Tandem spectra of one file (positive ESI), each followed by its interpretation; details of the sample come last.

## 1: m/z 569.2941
strong (>30%): 245.113 [C10H17N2O5+] 171.076 [C7H11N2O3+] 569.294 [C25H41N6O9+ (precursor)] 155.082 [C7H11N2O2+] 127.087 [C6H11N2O+] 302.134 [C12H20N3O6+] 143.082 [C6H11N2O2+] 132.065 [C5H10NO3+]
medium (5-30%): 86.060 [C4H8NO+] 286.140 [C12H20N3O5+] 86.097 [C5H12N+] 189.087 [C7H13N2O4+] 183.149 [C10H19N2O+] 250.155 [C13H20N3O2+] 325.186 525.199 268.166 [C13H22N3O3+]
weak (<5%): 438.236 212.103 297.193
Annotation: Tentative composition C25H41N6O9+. Confidence 0.65. It comes off at 1.3 min.
Candidates for C25H40N6O9 [M+H]+, with the chance of each: 14% CC(C)CC(NC(=O)C1CCCN1C(=O)CN)C(=O)NCC(=O)N1CC(O)CC1C(=O)N1CC(O)CC1C(=O)O (in silico); 86% not listed

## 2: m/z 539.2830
strong (>30%): 155.082 [C7H11N2O2+] 127.087 [C6H11N2O+] 229.118 [C10H17N2O4+] 539.285 [C24H39N6O8+ (precursor)] 286.140 [C12H20N3O5+]
medium (5-30%): 189.087 [C7H13N2O4+] 169.133 [C9H17N2O+] 132.065 [C5H10NO3+] 440.214 [C19H30N5O7+ (loss of C5H9NO)] 215.139 [C10H19N2O3+] 236.140 [C12H18N3O2+] 343.162 [C14H23N4O6+ (loss of C10H16N2O2)] 408.223 [C19H30N5O5+ (loss of C5H9NO3)] 380.230 325.151 [C14H21N4O5+] 226.155 [C11H20N3O2+]
weak (<5%): 86.060 254.150
Annotation: Tentative composition C24H39N6O8+. Confidence 0.61. It comes off at 1.2 min.

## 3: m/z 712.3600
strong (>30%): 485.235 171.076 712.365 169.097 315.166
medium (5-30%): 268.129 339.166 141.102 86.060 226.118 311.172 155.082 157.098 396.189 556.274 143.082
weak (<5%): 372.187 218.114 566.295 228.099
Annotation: Low-mass fragments fit 171.076 C7H11N2O3+, 169.097 C8H13N2O2+, 155.082 C7H11N2O2+, 141.102 C7H13N2O+, 86.060 C4H8NO+. Formula: undetermined. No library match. It comes off at 1.3 min.

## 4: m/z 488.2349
strong (>30%): 318.129 [C12H20N3O7+ (loss of C8H14N2O2)] 86.060 [C4H8NO+] 171.076 [C7H11N2O3+]
medium (5-30%): 143.081 [C6H11N2O2+] 205.082 [C7H13N2O5+] 143.118 [C7H15N2O+] 86.096 [C5H12N+] 148.060 [C5H10NO4+]
weak (<5%): 300.118
Annotation: [M+H]+ of C20H33N5O9; a weak lead is CC(C)CC(NC(=O)CN)C(=O)N1CC(O)CC1C(=O)NCC(=O)NC(CCC(=O)O)C(=O)O or something close to it. Confidence 0.52. It comes off at 1.3 min.
Candidates for C20H33N5O9 [M+H]+, with the chance of each: 41% CC(C)CC(NC(=O)CN)C(=O)N1CC(O)CC1C(=O)NCC(=O)NC(CCC(=O)O)C(=O)O; 4% CCC(C)C(NC(=O)CN)C(=O)N1CC(O)CC1C(=O)NCC(=O)NC(CCC(=O)O)C(=O)O (in silico); 55% not listed

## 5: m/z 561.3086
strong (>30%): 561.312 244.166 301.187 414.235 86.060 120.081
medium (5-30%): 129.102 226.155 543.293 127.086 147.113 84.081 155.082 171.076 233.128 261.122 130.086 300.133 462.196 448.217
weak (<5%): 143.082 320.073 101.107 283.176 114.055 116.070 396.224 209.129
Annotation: Low-mass fragments fit 171.076 C7H11N2O3+, 155.082 C7H11N2O2+, 147.113 C6H15N2O2+, 143.082 C6H11N2O2+, 130.086 C6H12NO2+, 129.102 C6H13N2O+, 127.086 C6H11N2O+, 120.081 C8H10N+, 114.055 C5H8NO2+, 101.107 C5H13N2+, 86.060 C4H8NO+, 84.081 C5H10N+. Formula: undetermined. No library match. It comes off at 1.2 min.

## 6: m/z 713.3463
strong (>30%): 543.241 [C22H35N6O10+ (loss of C8H14N2O2)] 86.060 [C4H8NO+]
medium (5-30%): 713.350 [C30H49N8O12+ (precursor)] 260.123 [C10H18N3O5+] 171.077 [C7H11N2O3+] 430.193 143.082 [C6H11N2O2+] 155.081 [C7H11N2O2+] 284.125 171.113 [C8H15N2O2+] 127.087 [C6H11N2O+] 227.104 [C11H11N6+] 86.097 [C5H12N+] 185.093 [C8H13N2O3+] 600.263 [C24H38N7O11+ (loss of C6H11NO)] 242.115 [C11H12N7+]
weak (<5%): 199.108 317.146 189.087 157.098
Annotation: Tentative composition C30H49N8O12+. Another ion of the same compound would help confirm this. Confidence 0.75. It comes off at 1.4 min.

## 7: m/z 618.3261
strong (>30%): 618.328 [C29H44N7O8+ (precursor)] 414.235 [C18H32N5O6+] 244.166 [C11H22N3O3+] 129.102 [C6H13N2O+] 86.060 [C4H8NO+]
medium (5-30%): 301.187 [C13H25N4O4+] 226.155 [C11H20N3O2+] 120.081 [C8H10N+] 171.077 [C7H11N2O3+] 177.102 [C10H13N2O+] 147.113 [C6H15N2O2+] 84.081 [C5H10N+] 127.087 [C6H11N2O+] 143.082 [C6H11N2O2+] 155.082 [C7H11N2O2+] 130.086 [C6H12NO2+] 396.225 [C18H30N5O5+] 286.140 [C12H20N3O5+]
weak (<5%): 101.107 [C5H13N2+] 205.098 283.176 116.070 209.128
Annotation: [M+H]+ of C29H43N7O8; probably NCCCCC(NC(=O)C1CCCN1C(=O)CNC(=O)C1CC(O)CN1C(=O)C(Cc1ccccc1)NC(=O)CN)C(=O)O or a near isomer. Confidence 0.75. It comes off at 1.4 min.
Candidates for C29H43N7O8 [M+H]+, with the chance of each: 75% NCCCCC(NC(=O)C1CCCN1C(=O)CNC(=O)C1CC(O)CN1C(=O)C(Cc1ccccc1)NC(=O)CN)C(=O)O; 25% not listed

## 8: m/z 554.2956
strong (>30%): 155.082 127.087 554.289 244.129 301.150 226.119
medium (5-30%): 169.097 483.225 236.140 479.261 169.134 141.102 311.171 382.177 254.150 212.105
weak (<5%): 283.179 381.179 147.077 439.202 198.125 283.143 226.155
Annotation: Low-mass fragments fit 169.134 C9H17N2O+, 169.097 C8H13N2O2+, 155.082 C7H11N2O2+, 141.102 C7H13N2O+, 127.087 C6H11N2O+. Formula: undetermined. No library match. It comes off at 1.2 min.

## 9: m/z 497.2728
strong (>30%): 155.082 [C7H11N2O2+] 127.087 [C6H11N2O+] 187.108 [C8H15N2O3+] 497.272 [C22H37N6O7+ (precursor)] 244.129 [C10H18N3O4+]
medium (5-30%): 236.139 [C12H18N3O2+] 311.171 [C14H23N4O4+ (loss of C8H14N2O3)] 169.134 [C9H17N2O+] 254.150 [C12H20N3O3+] 283.176 212.103 [C9H14N3O3+] 226.155 [C11H20N3O2+] 215.139 [C10H19N2O3+]
weak (<5%): 226.119 [C10H16N3O3+] 208.145 479.262 227.103
Annotation: [M+H]+ of C22H36N6O7; probably CC(NC(=O)C1CCCN1C(=O)CNC(=O)C(NC(=O)C1CCCN1C(=O)CN)C(C)C)C(=O)O or a near isomer. Class: Polypeptides. Confidence 0.76. It comes off at 1.4 min.
Candidates for C22H36N6O7 [M+H]+, with the chance of each: 76% CC(NC(=O)C1CCCN1C(=O)CNC(=O)C(NC(=O)C1CCCN1C(=O)CN)C(C)C)C(=O)O; 24% not listed

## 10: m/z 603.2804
strong (>30%): 417.180 [C17H29N4O6S+ (loss of C8H14N2O3)] 263.106
medium (5-30%): 320.127 155.081 [C7H11N2O2+] 199.108 [C9H15N2O3+] 166.053 [C5H12NO3S+] 127.087 [C6H11N2O+] 433.176 [C17H29N4O7S+ (loss of C8H14N2O2)] 171.076 [C7H11N2O3+]
weak (<5%): 353.182 [C16H25N4O5+] 86.060 432.172 242.113 256.129 159.113 191.066
Annotation: Ion C25H43N6O9S+, likely [M+H]+ of C25H42N6O9S; structure open. Confidence 0.75. It comes off at 1.1 min.

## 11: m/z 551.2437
strong (>30%): 551.244 [C22H36N6NaO9+ (precursor)] 365.180 294.142 [C12H21N3NaO4+]
medium (5-30%): 480.206 [C19H31N5NaO8+ (loss of C3H5NO)] 197.090 [C7H14N2NaO3+]
weak (<5%): 383.153 209.053 86.060
Annotation: Tentative composition C22H36N6NaO9+. Confidence 0.52. It comes off at 1.1 min.

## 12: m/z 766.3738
strong (>30%): 766.373 [C33H52N9O12+ (precursor)] 127.087 [C6H11N2O+] 155.082 [C7H11N2O2+]
medium (5-30%): 187.107 [C8H15N2O3+] 86.060 [C4H8NO+] 260.124 [C10H18N3O5+] 171.077 [C7H11N2O3+] 442.230 612.304 580.272 [C25H38N7O9+ (loss of C8H14N2O3)] 244.130 268.130 261.128 250.119 [C12H16N3O3+] 238.119 [C11H16N3O3+]
weak (<5%): 325.151 256.129 [C11H18N3O4+] 351.167 203.102 171.114 143.082 189.087 181.097 748.369 562.256
Annotation: Ion C33H52N9O12+, likely [M+H]+ of C33H51N9O12; structure open. Class: Polypeptides. Confidence 0.80. It comes off at 1.4 min.

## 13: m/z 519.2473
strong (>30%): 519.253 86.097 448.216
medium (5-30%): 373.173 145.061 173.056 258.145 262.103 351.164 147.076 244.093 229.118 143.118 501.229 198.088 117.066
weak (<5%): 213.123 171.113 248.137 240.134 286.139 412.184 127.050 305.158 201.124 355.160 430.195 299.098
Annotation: Low-mass fragments fit 173.056 C6H9N2O4+, 171.113 C8H15N2O2+, 147.076 C5H11N2O3+, 145.061 C5H9N2O3+, 143.118 C7H15N2O+, 117.066 C4H9N2O2+, 86.097 C5H12N+. Formula: undetermined. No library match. It comes off at 1.3 min.

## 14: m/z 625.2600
strong (>30%): 561.265 [C24H38N6NaO8+ (loss of CH4OS)] 625.263 [C25H42N6NaO9S+ (precursor)]
medium (5-30%): 478.228 [C20H33N5NaO7+ (loss of C5H9NO2S)] 432.224 517.277 181.094 [C7H14N2NaO2+] 278.147 487.267 331.175 381.176
weak (<5%): 607.247 460.220 477.244 335.169 531.253 375.164
Annotation: Tentative composition C25H42N6NaO9S+. Another ion of the same compound would help confirm this. Confidence 0.65. It comes off at 1.1 min.

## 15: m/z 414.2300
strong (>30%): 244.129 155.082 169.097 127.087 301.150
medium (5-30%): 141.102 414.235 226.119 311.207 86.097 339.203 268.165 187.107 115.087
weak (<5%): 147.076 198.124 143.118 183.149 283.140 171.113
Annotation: Low-mass fragments fit 169.097 C8H13N2O2+, 155.082 C7H11N2O2+, 141.102 C7H13N2O+, 127.087 C6H11N2O+, 115.087 C5H11N2O+, 86.097 C5H12N+. Formula: undetermined. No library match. It comes off at 1.1 min.

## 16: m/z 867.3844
strong (>30%): 511.252 681.322 171.076 [C7H11N2O3+] 867.386 [C36H55N10O15+ (precursor)] 414.198
medium (5-30%): 127.087 [C6H11N2O+] 86.060 [C4H8NO+] 155.082 [C7H11N2O2+] 244.129 [C10H18N3O4+] 268.129 [C12H18N3O4+] 143.082 [C6H11N2O2+] 438.197 284.124 [C12H18N3O5+] 169.098 [C8H13N2O2+] 183.077 [C8H11N2O3+] 339.166 560.123
weak (<5%): 410.055 234.267 163.855 116.070
Annotation: Tentative composition C36H55N10O15+. Confidence 0.54. It comes off at 1.1 min.

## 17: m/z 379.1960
strong (>30%): 379.196 [C16H28N4NaO5+ (precursor)] 308.158 [C13H23N3NaO4+ (loss of C3H5NO)]
medium (5-30%): 211.105 [C8H16N2NaO3+ (loss of C8H12N2O2)] 280.090 [C10H15N3NaO5+ (loss of C6H13N)]
weak (<5%): 138.053
Annotation: Tentative composition C16H28N4NaO5+. Confidence 0.66. It comes off at 1.2 min.

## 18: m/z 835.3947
strong (>30%): 835.396 [C36H55N10O13+ (precursor)] 127.087 [C6H11N2O+] 511.251 155.081 [C7H11N2O2+] 171.077 [C7H11N2O3+]
medium (5-30%): 268.129 [C12H18N3O4+] 244.129 [C10H18N3O4+] 414.199 325.150 86.060 [C4H8NO+] 422.202 250.119 [C12H16N3O3+] 211.108 [C10H15N2O3+] 169.098 [C8H13N2O2+] 143.082 [C6H11N2O2+] 183.077 [C8H11N2O3+] 139.087 [C7H11N2O+] 339.168 681.322 142.050 [C6H8NO3+] 167.081 [C8H11N2O2+] 301.150
weak (<5%): 592.271 228.098 [C9H14N3O4+] 226.119 [C10H16N3O3+] 297.157 311.173 438.201
Annotation: Ion C36H55N10O13+, likely [M+H]+ of C36H54N10O13; structure open. Confidence 0.85. It comes off at 1.4 min.
Candidates for C36H54N10O13 [M+H]+, with the chance of each: 18% CC(NC(=O)C1CCCN1C(=O)CNC(=O)C1CC(O)CN1C(=O)C1CCCN1C(=O)CNC(=O)C1CC(O)CN1C(=O)C1CCCN1C(=O)CN)C(=O)NCC(=O)O (in silico); 82% not listed

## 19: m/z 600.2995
strong (>30%): 430.193 [C17H28N5O8+ (loss of C8H14N2O2)] 189.087 [C7H13N2O4+] 171.076 [C7H11N2O3+] 86.060 [C4H8NO+] 260.124 [C10H18N3O5+] 242.114 [C10H16N3O4+] 412.221
medium (5-30%): 384.224 143.081 [C6H11N2O2+] 188.102 [C7H14N3O3+] 299.135 185.092 [C8H13N2O3+] 284.160 [C13H22N3O4+] 86.097 [C5H12N+] 157.097 [C7H13N2O2+] 143.118 [C7H15N2O+] 472.241 [C20H34N5O8+ (loss of C5H8N2O2)] 127.086 [C6H11N2O+] 256.166 [C12H22N3O3+] 155.081 [C7H11N2O2+] 355.162 [C15H23N4O6+] 317.145 214.118 [C9H16N3O3+]
weak (<5%): 337.150 145.061 [C5H9N2O3+] 271.140 163.072 169.134
Annotation: Ion C25H42N7O10+, likely [M+H]+ of C25H41N7O10; structure open. Confidence 0.81. It comes off at 1.5 min.

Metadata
Source: Pseudomonas sp. 1606 and Bacillus
MS platform: Q Exactive
Preparation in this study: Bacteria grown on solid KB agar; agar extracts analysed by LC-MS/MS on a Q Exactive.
Run details: time: 48 h
Title: Pseud Bac interaction
Keywords: Bacterial interactions
